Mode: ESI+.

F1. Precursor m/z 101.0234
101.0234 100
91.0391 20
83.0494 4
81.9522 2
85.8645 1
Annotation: Best ion formula, uncertain: C4H5O3+. This scan alone may not settle the call. Eluted at 1.4 min.

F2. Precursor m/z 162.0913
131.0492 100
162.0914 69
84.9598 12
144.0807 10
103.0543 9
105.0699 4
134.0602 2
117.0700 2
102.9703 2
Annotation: [M+H]+ of C10H11NO; best candidate, uncertain: N-methyl-3-phenylprop-2-enamide, CNC(=O)C=Cc1ccccc1. Confidence 0.52. Eluted at 2.6 min.
Candidates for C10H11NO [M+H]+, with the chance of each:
  0.52 N-methyl-3-phenylprop-2-enamide, CNC(=O)C=Cc1ccccc1
  0.48 none of these
Peak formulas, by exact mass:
  103.0543 = C8H7+
  131.0492 = C9H7O+
  144.0807 = C10H10N+
  162.0914 = C10H12NO+ (precursor)

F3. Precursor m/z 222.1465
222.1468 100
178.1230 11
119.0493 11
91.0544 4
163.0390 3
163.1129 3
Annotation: Best ion formula, uncertain: C11H21NNaO2+. Eluted at 3.0 min.

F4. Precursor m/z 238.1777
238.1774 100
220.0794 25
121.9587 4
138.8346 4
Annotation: Ion formula C12H25NNaO2+; adduct and structure open. This ion alone may not settle the call. Eluted at 3.2 min.

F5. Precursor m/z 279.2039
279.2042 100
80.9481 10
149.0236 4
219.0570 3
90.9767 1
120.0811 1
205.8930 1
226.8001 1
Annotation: Ion formula C14H28N2NaO2+; adduct and structure open. This ion alone may not settle the call. Eluted at 3.2 min.

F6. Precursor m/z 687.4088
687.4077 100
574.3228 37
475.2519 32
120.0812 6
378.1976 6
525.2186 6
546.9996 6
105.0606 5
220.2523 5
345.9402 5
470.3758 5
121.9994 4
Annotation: Ion C33H56N6NaO8+, likely [M+Na]+ of C33H56N6O8; structure open. This scan alone may not settle the call. Confidence 0.71. Eluted at 3.3 min.
Peak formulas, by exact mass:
  120.0812 = C8H10N+
  121.9994 = C4N3O2+
  687.4077 = C33H56N6NaO8+ (precursor)

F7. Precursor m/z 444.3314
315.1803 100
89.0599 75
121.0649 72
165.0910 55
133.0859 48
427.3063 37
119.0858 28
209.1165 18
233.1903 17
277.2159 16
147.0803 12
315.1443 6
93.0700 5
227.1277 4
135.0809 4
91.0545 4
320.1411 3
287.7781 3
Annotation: [M+NH4]+ of C24H42O6, probably CC(C)(C)CC(C)(C)c1ccc(OCCOCCOCCOCCOCCO)cc1. Likely class: Benzene and substituted derivatives. Confidence 0.76. Eluted at 5.2 min.
Candidates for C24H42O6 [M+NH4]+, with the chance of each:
  0.76 CC(C)(C)CC(C)(C)c1ccc(OCCOCCOCCOCCOCCO)cc1
  0.24 none of these
Peak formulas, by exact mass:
  93.0700 = C7H9+
  119.0858 = C9H11+
  121.0649 = C8H9O+
  147.0803 = C10H11O+
  165.0910 = C10H13O2+
  209.1165 = C12H17O3+
  233.1903 = C16H25O+
  315.1803 = C16H27O6+
  427.3063 = C24H43O6+

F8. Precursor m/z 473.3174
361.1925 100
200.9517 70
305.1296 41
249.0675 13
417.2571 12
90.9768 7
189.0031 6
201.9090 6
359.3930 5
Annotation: Best ion formula, uncertain: C29H46O3P+. Confidence 0.58. Eluted at 7.3 min.
Candidates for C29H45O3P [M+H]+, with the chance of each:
  0.09 bis(2,4-ditert-butylphenyl) methyl phosphite, COP(Oc1ccc(C(C)(C)C)cc1C(C)(C)C)Oc1ccc(C(C)(C)C)cc1C(C)(C)C
  0.08 CC(C)(C)c1ccc(OP(C)(=O)Oc2ccc(C(C)(C)C)cc2C(C)(C)C)c(C(C)(C)C)c1
  0.83 none of these
Peak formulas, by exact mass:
  249.0675 = C13H14O3P+
  305.1296 = C17H22O3P+
  361.1925 = C21H30O3P+
  417.2571 = C25H38O3P+

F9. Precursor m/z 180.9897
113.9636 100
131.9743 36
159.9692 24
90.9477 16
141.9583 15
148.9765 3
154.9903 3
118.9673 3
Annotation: Likely inorganic or metal-containing ion. Confidence 0.80. Eluted at 7.5 min.

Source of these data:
Source: Homo sapiens
Instrument: Q Exactive
This injection: extract: methanol-water (1:1); method: C18 reverse phase, ESI positive, Q Exactive; material: tooth powder; clinical group: no disease reported
Data set: phase2 1000 teeth
